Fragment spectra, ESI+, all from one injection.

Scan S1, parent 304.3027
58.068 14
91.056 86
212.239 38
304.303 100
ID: Formula candidates: C21H38N+ (score 0.25, explains 72%). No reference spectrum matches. Observed at 6.6 min.

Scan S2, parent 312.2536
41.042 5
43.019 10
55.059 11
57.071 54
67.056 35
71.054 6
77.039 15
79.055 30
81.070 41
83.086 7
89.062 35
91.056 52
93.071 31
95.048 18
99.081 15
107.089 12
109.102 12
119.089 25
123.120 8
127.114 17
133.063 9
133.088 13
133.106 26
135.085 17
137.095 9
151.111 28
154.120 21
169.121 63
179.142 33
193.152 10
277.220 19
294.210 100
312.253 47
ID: Best ion formula, uncertain: C18H34NO3+. This scan alone may not settle the call. Observed at 6.6 min.
Fragment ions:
312.253: C18H34NO3+ precursor
179.142: C12H19O+
151.111: C10H15O+
137.095: C9H13O+
109.102: C8H13+
99.081: C6H11O+
95.048: C6H7O+
93.071: C7H9+
91.056: C7H7+
83.086: C6H11+
81.070: C6H9+
79.055: C6H7+
77.039: C6H5+
67.056: C5H7+
57.071: C4H9+
43.019: C2H3O+

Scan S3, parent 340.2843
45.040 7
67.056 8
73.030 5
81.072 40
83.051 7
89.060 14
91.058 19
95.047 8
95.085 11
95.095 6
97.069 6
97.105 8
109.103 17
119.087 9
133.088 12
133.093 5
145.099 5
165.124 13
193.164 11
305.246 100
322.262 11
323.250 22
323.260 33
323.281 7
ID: C20H38NO3+; most likely C20H34O3 as [M+NH4]+. No structure assigned. This scan alone may not settle the call. Observed at 6.6 min.
Candidates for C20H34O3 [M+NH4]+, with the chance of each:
9-(5-heptylfuran-2-yl)nonanoic acid, CCCCCCCc1ccc(CCCCCCCCC(=O)O)o1 (0.08)
9-(5-hexyl-3-methylfuran-2-yl)nonanoic acid, CCCCCCc1cc(C)c(CCCCCCCCC(=O)O)o1 (0.05)
other (0.87)
Fragment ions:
323.260: C20H35O3+ (loss of NH3)
305.246: C20H33O2+ (loss of H2O + NH3)
119.087: C9H11+
109.103: C8H13+
95.085: C7H11+

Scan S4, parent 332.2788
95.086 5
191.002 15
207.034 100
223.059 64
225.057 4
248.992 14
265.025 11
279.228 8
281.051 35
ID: Reads as siloxane background ion. Observed at 6.6 min.

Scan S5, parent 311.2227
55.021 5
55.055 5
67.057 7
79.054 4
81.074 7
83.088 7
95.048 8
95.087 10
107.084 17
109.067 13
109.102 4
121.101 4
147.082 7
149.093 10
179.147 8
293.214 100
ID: C18H31O4+; most likely C18H30O4 as [M+H]+. No structure assigned. Observed at 6.6 min.
Fragment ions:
293.214: C18H29O3+ (loss of H2O)
147.082: C10H11O+
121.101: C9H13+
109.102: C8H13+
95.048: C6H7O+
79.054: C6H7+
55.055: C4H7+

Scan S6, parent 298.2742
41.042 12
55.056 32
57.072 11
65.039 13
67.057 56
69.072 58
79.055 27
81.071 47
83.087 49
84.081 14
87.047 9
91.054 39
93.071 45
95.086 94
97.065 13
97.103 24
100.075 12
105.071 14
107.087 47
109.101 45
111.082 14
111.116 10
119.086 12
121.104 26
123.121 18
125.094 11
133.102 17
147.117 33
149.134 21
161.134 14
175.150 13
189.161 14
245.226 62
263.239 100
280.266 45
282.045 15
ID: C18H36NO2+; most likely C18H35NO2 as [M+H]+. No structure assigned. Class: Fatty Acyls. Observed at 6.6 min.
Fragment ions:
280.266: C18H34NO+ (loss of H2O)
263.239: C18H31O+ (loss of H2O + NH3)
245.226: C18H29+ (loss of 2 H2O + NH3)
149.134: C11H17+
147.117: C11H15+
133.102: C10H13+
119.086: C9H11+
111.116: C8H15+
109.101: C8H13+
107.087: C8H11+
105.071: C8H9+
100.075: C5H10NO+
97.065: C6H9O+
95.086: C7H11+
93.071: C7H9+
91.054: C7H7+
84.081: C5H10N+
83.087: C6H11+
81.071: C6H9+
79.055: C6H7+
65.039: C5H5+

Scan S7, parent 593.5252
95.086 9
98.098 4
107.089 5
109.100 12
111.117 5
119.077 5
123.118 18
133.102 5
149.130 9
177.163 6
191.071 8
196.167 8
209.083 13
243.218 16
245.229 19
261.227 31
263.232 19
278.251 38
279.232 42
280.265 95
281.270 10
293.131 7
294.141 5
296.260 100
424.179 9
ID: Low-mass fragments fit 133.102 C10H13+, 123.118 C9H15+, 95.086 C7H11+. No confident formula. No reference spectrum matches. Observed at 6.6 min.

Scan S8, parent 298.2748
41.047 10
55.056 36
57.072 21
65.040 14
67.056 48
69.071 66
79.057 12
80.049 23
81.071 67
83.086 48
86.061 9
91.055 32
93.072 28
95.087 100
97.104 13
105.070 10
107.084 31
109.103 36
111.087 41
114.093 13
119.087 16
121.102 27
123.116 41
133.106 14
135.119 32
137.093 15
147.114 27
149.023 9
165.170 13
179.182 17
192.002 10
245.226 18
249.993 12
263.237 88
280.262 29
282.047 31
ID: C18H36NO2+; most likely C18H35NO2 as [M+H]+. No structure assigned. Class: Fatty Acyls. Observed at 6.6 min.
Fragment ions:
280.262: C18H34NO+ (loss of H2O)
263.237: C18H31O+ (loss of H2O + NH3)
245.226: C18H29+ (loss of 2 H2O + NH3)
123.116: C9H15+
121.102: C9H13+
119.087: C9H11+
109.103: C8H13+
105.070: C8H9+
93.072: C7H9+
91.055: C7H7+
86.061: C4H8NO+
83.086: C6H11+
81.071: C6H9+
80.049: C5H6N+
69.071: C5H9+
67.056: C5H7+
65.040: C5H5+

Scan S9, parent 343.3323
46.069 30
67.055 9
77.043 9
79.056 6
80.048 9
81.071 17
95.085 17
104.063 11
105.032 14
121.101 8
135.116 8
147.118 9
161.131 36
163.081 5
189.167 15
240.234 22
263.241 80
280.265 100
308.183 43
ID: Low-mass fragments fit 81.071 C6H9+, 67.055 C5H7+. No confident formula. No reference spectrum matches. Observed at 6.6 min.

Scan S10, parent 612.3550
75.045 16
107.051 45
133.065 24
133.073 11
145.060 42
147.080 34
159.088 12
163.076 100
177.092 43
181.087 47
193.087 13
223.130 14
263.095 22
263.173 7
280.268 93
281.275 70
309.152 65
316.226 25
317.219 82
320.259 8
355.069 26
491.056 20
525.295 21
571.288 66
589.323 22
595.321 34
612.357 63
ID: Low-mass fragments fit 145.060 C5H9N2O3+, 75.045 C3H7O2+. No confident formula. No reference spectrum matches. Observed at 6.6 min.

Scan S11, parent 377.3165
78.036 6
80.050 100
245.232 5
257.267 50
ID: Best ion formula, uncertain: C23H41N2O2+. Observed at 6.7 min.
Candidates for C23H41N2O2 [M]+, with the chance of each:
1-hexadecyl-N-(hydroxymethyl)pyridin-1-ium-3-carboxamide, CCCCCCCCCCCCCCCC[n+]1cccc(C(=O)NCO)c1 (0.30)
other (0.70)
Fragment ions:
80.050: C5H6N+

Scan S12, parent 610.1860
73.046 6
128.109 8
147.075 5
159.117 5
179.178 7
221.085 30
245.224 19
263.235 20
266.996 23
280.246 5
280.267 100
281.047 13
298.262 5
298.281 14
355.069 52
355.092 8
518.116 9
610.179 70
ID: Reads as siloxane background ion. Observed at 6.7 min.

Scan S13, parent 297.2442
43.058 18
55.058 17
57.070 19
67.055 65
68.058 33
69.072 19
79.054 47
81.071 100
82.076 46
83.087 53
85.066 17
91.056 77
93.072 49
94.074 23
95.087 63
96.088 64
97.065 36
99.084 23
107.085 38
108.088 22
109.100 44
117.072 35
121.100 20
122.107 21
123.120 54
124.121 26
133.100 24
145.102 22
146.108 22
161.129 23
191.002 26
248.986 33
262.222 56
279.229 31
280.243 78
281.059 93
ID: Composition C18H33O3+; not identified further. Much of the strong signal is not assigned to this ion. Observed at 6.7 min.

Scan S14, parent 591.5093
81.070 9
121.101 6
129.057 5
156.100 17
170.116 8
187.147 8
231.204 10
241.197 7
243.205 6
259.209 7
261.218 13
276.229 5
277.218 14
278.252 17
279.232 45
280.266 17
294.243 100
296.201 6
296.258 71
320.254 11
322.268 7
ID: Best ion formula, uncertain: C36H67N2O4+. This ion alone may not settle the call. Observed at 6.7 min.
Fragment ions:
296.258: C18H34NO2+
296.201: C20H26NO+
294.243: C18H32NO2+
280.266: C18H34NO+
279.232: C18H31O2+
277.218: C18H29O2+
261.218: C13H29N2O3+
243.205: C13H27N2O2+
241.197: C18H25+
187.147: C14H19+
121.101: C9H13+
81.070: C6H9+

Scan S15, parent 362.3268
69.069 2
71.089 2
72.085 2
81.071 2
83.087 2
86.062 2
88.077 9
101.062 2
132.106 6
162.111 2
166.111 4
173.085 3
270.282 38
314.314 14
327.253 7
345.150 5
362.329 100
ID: Composition C20H44NO4+; not identified further. This scan alone may not settle the call. Observed at 6.7 min.

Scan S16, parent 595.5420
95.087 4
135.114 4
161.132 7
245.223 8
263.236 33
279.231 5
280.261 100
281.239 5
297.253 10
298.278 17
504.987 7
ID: Best ion formula, uncertain: C36H71N2O4+. Observed at 6.7 min.
Fragment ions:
297.253: C17H33N2O2+
280.261: C18H34NO+
245.223: C13H29N2O2+
161.132: C12H17+
135.114: C5H15N2O2+
95.087: C7H11+

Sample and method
Source given for the study: unidentified soil organisms
Mass spectrometer: TripleTOF 5600
Study design: Untargeted metabolomics of soil samples was used to study how soil metabolites change under different nitrogen deposition conditions.
Method: positive mode, TripleTOF 5600
Material: soil
Study: Nitrogen deposition soil samples
